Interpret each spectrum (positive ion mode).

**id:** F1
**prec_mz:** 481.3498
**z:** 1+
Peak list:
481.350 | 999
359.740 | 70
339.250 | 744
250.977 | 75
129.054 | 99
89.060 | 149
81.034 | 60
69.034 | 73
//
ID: Small ions: 89.060 C4H9O2+, 81.034 C5H5O+, 69.034 C4H5O+. Commonly read as 89.060 (polyethylene glycol unit), though other structures fit. Candidate ion formulas, none certain: C26H50NaO6+ (score 0.19, explains 79%). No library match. Retention 7.5 min.

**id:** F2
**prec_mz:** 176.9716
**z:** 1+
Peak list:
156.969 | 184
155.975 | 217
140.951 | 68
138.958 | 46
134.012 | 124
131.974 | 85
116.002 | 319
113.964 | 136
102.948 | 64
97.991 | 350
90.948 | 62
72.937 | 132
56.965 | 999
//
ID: Reads as inorganic or metal-containing ion. Confidence 0.80. Retention 12.0 min.

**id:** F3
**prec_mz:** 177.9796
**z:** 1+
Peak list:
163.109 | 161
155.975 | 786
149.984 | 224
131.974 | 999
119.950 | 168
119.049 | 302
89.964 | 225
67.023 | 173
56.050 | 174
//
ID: Reads as inorganic or metal-containing ion. Confidence 0.65. Retention 12.4 min.

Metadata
Sample origin: Homo sapiens
Mass spectrometer: Q Exactive
Run details: material: blood plasma; extract: methanol-water (4:1); clinical group: sleep deprivation; sampling clock time: 23:15; time: Visit1; method: C18 positive mode Q Exactive
Title: ONR Primary - Human-Plasma
Repository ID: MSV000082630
